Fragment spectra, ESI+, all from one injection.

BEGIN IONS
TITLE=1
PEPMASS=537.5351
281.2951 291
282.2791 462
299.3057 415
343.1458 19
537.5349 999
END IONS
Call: Likely N-[2-(hexadecanoylamino)ethyl]hexadecanamide, CCCCCCCCCCCCCCCC(=O)NCCNC(=O)CCCCCCCCCCCCCCC or a close isomer (C34H68N2O2, [M+H]+). Likely class: Fatty Acyls. tR 9.1 min. Collision energy 21.
Possible structures for C34H68N2O2 [M+H]+ (probability): N-[2-(hexadecanoylamino)ethyl]hexadecanamide, CCCCCCCCCCCCCCCC(=O)NCCNC(=O)CCCCCCCCCCCCCCC: 0.72; 2-hexyl-N-[2-(2-hexyldecanoylamino)ethyl]decanamide, CCCCCCCCC(CCCCCC)C(=O)NCCNC(=O)C(CCCCCC)CCCCCCCC: 0.04; something else: 0.24

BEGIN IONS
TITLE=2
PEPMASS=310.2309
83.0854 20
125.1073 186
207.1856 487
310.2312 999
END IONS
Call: Tentatively N,N'-dicyclohexylthiomorpholine-4-carboximidamide, C1CCC(N=C(NC2CCCCC2)N2CCSCC2)CC1 (C17H31N3S, [M+H]+). tR 9.2 min. Collision energy 21.
Possible structures for C17H31N3S [M+H]+ (probability): N,N'-dicyclohexylthiomorpholine-4-carboximidamide, C1CCC(N=C(NC2CCCCC2)N2CCSCC2)CC1: 0.57; something else: 0.43

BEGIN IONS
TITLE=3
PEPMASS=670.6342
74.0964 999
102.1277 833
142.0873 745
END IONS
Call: Ion formula probably C41H84NO5+. tR 9.2 min. Collision energy 21.

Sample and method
Organism: Homo sapiens; human cytomegalovirus
Instrument: Thermo Orbitrap Exploris 240
Strain: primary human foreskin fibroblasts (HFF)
Time: 72 hours post infection
Material: cultured primary fibroblast cells
Method: positive mode, reversed phase C18
Treatment: HCMV infection with vehicle (water)
This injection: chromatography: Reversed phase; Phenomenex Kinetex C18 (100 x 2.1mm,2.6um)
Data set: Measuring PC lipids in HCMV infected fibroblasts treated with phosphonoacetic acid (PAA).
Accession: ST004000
